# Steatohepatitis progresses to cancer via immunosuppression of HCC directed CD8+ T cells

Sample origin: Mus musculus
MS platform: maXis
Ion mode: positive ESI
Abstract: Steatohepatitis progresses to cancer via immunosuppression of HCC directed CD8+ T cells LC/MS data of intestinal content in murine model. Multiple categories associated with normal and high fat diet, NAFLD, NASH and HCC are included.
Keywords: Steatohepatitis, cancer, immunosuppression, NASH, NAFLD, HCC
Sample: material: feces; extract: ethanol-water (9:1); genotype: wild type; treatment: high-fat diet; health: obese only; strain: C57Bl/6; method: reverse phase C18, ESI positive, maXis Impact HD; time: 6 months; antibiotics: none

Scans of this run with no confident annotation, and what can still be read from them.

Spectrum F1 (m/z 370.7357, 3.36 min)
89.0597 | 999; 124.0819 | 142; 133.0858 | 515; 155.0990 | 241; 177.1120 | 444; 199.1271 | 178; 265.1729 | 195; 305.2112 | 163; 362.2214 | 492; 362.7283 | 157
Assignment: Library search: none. No formula scored well. Fragments with one fitting formula: 133.0858 C6H13O3+, 89.0597 C4H9O2+.

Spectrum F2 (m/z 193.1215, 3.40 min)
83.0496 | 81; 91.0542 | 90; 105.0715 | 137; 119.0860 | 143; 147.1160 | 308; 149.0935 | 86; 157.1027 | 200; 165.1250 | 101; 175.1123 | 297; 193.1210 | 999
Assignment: Ion C12H17O2+, likely [M+H]+ of C12H16O2; structure open.

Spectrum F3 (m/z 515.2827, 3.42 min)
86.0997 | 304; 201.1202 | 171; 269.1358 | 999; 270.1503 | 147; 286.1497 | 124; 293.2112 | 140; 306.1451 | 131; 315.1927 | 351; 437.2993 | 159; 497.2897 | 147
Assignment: Composition C24H44NaO10+; not identified further. Another ion of the same compound would help confirm this. Much of the strong signal is not assigned to this ion.
